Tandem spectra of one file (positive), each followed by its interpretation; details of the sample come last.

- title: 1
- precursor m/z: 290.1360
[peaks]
81.0349 : 0.200
84.0453 : 0.457 = C4H6NO+
84.0810 : 0.230 = C5H10N+
86.0961 : 0.487 = C5H12N+
88.0396 : 0.195 = C3H6NO2+
95.0658 : 0.143
107.0477 : 0.430 = C5H5N3+•
109.0631 : 0.192 = C5H7N3+•
110.0732 : 0.243
111.0714 : 0.184
111.0896 : 0.235
112.0812 : 0.159
113.0340 : 0.168 = C4H5N2O2+ (loss of C7H15NO4)
118.0877 : 0.397
120.0165 : 0.132
124.0187 : 0.141
124.0777 : 0.141
127.0540 : 0.132 = C10H7+ (loss of CH13N3O6)
129.1030 : 1.000 = C6H13N2O+ (loss of C5H7NO5)
136.0735 : 0.333
141.0671 : 0.276
145.0608 : 0.235 = C5H9N2O3+ (loss of C6H11NO3)
148.0646 : 0.195
156.0836 : 0.162
169.0949 : 0.195
189.0823 : 0.141
207.9709 : 0.143
212.0914 : 0.149 = C10H14NO4+ (loss of CH6N2O2)
221.0997 : 0.141
225.1140 : 0.154
242.1089 : 0.189
247.1430 : 0.208
249.1321 : 0.165
252.0990 : 0.141
275.1347 : 0.243
288.1172 : 0.424
$$$$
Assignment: Ion formula probably C11H20N3O6+. This scan alone may not settle the call. Estimated probability 0.79. Elutes at 1.0 min.

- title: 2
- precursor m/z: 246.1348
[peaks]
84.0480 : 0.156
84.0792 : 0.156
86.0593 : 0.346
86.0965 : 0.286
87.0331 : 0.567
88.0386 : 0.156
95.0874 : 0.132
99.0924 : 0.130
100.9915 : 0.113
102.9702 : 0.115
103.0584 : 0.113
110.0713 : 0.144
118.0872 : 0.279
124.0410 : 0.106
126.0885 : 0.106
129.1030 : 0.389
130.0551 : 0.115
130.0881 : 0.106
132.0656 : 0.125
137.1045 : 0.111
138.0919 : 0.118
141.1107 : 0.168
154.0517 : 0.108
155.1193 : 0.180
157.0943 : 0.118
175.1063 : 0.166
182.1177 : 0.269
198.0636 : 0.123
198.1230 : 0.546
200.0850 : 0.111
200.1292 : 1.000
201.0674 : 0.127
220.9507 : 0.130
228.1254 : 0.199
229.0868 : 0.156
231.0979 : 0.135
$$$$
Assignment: Composition C11H20NO5+; not identified further. This scan alone may not settle the call. Some main peaks are unassigned, so the spectrum may be mixed. Elutes at 0.9 min.

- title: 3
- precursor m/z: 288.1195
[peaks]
83.0611 : 0.046 = C4H7N2+
84.0447 : 0.335 = C4H6NO+
84.0806 : 0.065 = C5H10N+
86.0960 : 0.062 = C5H12N+
97.0281 : 0.087 = C5H5O2+ (loss of C6H13N3O4)
97.0773 : 0.046
99.0511 : 0.039
102.0538 : 0.109
110.0725 : 0.079
112.0503 : 0.098 = C4H6N3O+ (loss of C7H12O5)
113.0696 : 0.150
114.0529 : 0.042
115.0849 : 0.040
116.0369 : 0.039 = C7H4N2+•
116.0699 : 0.067 = C5H10NO2+ (loss of C6H8N2O4)
118.0874 : 0.093 = C5H12NO2+ (loss of C6H6N2O4)
127.0495 : 0.089 = C5H7N2O2+ (loss of C6H11NO4)
129.1020 : 0.206 = C6H13N2O+ (loss of C5H5NO5)
130.0490 : 0.080
141.0674 : 0.232
145.0652 : 0.086 = C10H9O+ (loss of CH9N3O5)
148.0605 : 0.136 = C5H10NO4+ (loss of C6H8N2O2)
159.0757 : 0.065 = C6H11N2O3+ (loss of C5H7NO3)
171.0810 : 0.040
195.0904 : 0.051
197.0941 : 0.104
200.0367 : 0.076
206.0468 : 0.063
210.1038 : 0.040
224.1004 : 0.104
225.1105 : 0.045 = C10H15N3O3+•
242.1145 : 0.181 = C10H16N3O4+ (loss of CH2O2)
243.1171 : 0.097
252.0992 : 0.102 = C11H14N3O4+ (loss of 2 H2O)
270.1075 : 0.109 = C11H16N3O5+ (loss of H2O)
288.1197 : 1.000 = precursor
$$$$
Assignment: Likely formula C11H17N3O6 ([M+H]+, ion C11H18N3O6+). Estimated probability 0.72. Elutes at 0.9 min.
Possible structures for C11H17N3O6 [M+H]+ (probability): 2-[(2-oxopiperidin-3-yl)carbamoylamino]pentanedioic acid, O=C(O)CCC(NC(=O)NC1CCCNC1=O)C(=O)O: 0.32 | other: 0.68

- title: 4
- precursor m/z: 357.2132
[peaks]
84.0482 : 0.169
84.0807 : 0.561 = C5H10N+
86.0588 : 0.257
86.0960 : 0.101 = C5H12N+
110.0714 : 0.268 = C5H8N3+
116.0685 : 0.112
127.0848 : 0.194
129.1027 : 0.764 = C6H13N2O+
130.0853 : 0.705
139.0861 : 0.110 = C7H11N2O+
143.0858 : 0.117 = C11H11+
147.0782 : 0.155
147.1135 : 0.405 = C6H15N2O2+
153.0620 : 0.137
155.0813 : 0.176 = C7H11N2O2+
155.1156 : 0.119
169.0968 : 0.147 = C8H13N2O2+ (loss of C8H16N2O3)
171.0720 : 0.167
175.1180 : 0.174
178.0867 : 0.112 = C10H12NO2+ (loss of C6H17N3O3)
182.0831 : 0.104 = C12H10N2+•
183.1124 : 1.000 = C9H15N2O2+ (loss of C7H14N2O3)
185.1254 : 0.101
197.1272 : 0.115
203.9463 : 0.104
214.0602 : 0.106
225.1268 : 0.094
232.9563 : 0.097
236.0984 : 0.126
244.1628 : 0.137
266.0799 : 0.140
270.0968 : 0.095
301.1889 : 0.250
314.1494 : 0.124
355.1700 : 0.219
357.2138 : 0.403 = precursor
$$$$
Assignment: Ion formula probably C16H29N4O5+. Estimated probability 0.54. Elutes at 1.0 min.

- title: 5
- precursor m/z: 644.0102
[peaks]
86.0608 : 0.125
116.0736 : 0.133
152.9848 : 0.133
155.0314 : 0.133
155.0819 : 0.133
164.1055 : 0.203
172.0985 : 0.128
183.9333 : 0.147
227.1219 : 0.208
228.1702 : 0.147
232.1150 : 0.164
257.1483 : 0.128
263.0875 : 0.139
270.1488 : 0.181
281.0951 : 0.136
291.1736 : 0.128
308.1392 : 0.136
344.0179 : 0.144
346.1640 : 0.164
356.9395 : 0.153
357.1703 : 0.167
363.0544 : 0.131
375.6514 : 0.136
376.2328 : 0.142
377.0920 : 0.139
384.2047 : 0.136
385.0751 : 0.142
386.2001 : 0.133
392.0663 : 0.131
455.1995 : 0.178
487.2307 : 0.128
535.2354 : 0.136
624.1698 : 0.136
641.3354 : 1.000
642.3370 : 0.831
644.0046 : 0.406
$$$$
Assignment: Low-mass fragments fit 155.0819 C7H11N2O2+, 86.0608 C4H8NO+. Elutes at 1.0 min.

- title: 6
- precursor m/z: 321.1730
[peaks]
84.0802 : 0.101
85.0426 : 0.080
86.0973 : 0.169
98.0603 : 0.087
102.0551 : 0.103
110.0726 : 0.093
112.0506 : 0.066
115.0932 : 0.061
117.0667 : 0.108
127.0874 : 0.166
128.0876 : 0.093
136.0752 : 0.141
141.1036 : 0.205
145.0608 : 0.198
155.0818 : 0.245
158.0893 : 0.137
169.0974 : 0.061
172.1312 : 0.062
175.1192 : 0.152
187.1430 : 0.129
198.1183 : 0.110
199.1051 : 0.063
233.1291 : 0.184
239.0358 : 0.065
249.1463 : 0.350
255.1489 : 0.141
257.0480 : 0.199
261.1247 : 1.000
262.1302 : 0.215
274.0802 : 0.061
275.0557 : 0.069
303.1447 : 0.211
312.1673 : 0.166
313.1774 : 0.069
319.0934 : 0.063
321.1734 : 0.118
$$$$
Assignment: Low-mass fragments fit 127.0874 C6H11N2O+, 112.0506 C4H6N3O+, 102.0551 C4H8NO2+, 98.0603 C5H8NO+, 86.0973 C5H12N+, 84.0802 C5H10N+. Often a marker: 86.0973 (leucine or isoleucine immonium); isomers are possible. Elutes at 0.9 min.

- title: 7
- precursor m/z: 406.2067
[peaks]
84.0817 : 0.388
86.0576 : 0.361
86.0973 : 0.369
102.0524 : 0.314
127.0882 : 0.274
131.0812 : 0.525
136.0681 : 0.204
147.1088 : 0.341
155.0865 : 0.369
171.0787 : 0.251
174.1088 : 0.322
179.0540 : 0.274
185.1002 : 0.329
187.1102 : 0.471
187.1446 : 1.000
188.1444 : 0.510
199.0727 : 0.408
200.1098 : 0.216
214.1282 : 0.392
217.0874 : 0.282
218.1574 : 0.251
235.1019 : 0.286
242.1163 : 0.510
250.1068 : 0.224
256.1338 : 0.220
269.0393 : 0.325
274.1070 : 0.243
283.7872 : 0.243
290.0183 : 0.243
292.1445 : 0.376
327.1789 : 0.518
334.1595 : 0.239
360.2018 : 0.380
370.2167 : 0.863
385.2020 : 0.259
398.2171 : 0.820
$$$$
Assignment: Mass differences fit CH2O2 to 360.2018. Low-mass fragments fit 155.0865 C12H11+, 131.0812 C5H11N2O2+, 86.0973 C5H12N+, 84.0817 C5H10N+. Often a marker: 86.0973 (leucine or isoleucine immonium), 84.0817 (lysine or pipecolate immonium); isomers are possible. Elutes at 1.0 min.

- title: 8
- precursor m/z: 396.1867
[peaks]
86.0964 : 0.059 = C5H12N+
87.0307 : 0.033
88.0412 : 0.033
129.1015 : 0.024
131.0580 : 0.130
132.1010 : 0.023
144.1021 : 0.020
154.0534 : 0.020
164.1067 : 0.021
166.1210 : 0.020
174.1156 : 0.021
182.1180 : 0.144 = C10H16NO2+
183.1217 : 0.022
190.0695 : 0.060
200.1288 : 0.759 = C10H18NO3+ (loss of C6H12O7)
201.1313 : 0.077
210.1109 : 0.066
218.1387 : 0.168 = C10H20NO4+ (loss of C6H10O6)
228.1233 : 0.198 = C11H18NO4+ (loss of C5H12O6)
229.1273 : 0.056
230.1368 : 0.021
246.1342 : 1.000 = C11H20NO5+ (loss of C5H10O5)
247.1382 : 0.176
263.0994 : 0.030
332.1712 : 0.090 = C15H26NO7+ (loss of CH2O2 + H2O)
378.1754 : 0.059 = C16H28NO9+ (loss of H2O)
$$$$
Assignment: Likely formula C16H29NO10 ([M+H]+, ion C16H30NO10+). Estimated probability 0.81. Elutes at 0.9 min.

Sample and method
Source: Gardnerella vaginalis
Instrument: maXis
Extract: methanol
Medium: fecal culture medium with bile salts
Time: 72 h anaerobic incubation
Material: bacterial culture
Strain: Gardnerella vaginalis JCP8017A
Method: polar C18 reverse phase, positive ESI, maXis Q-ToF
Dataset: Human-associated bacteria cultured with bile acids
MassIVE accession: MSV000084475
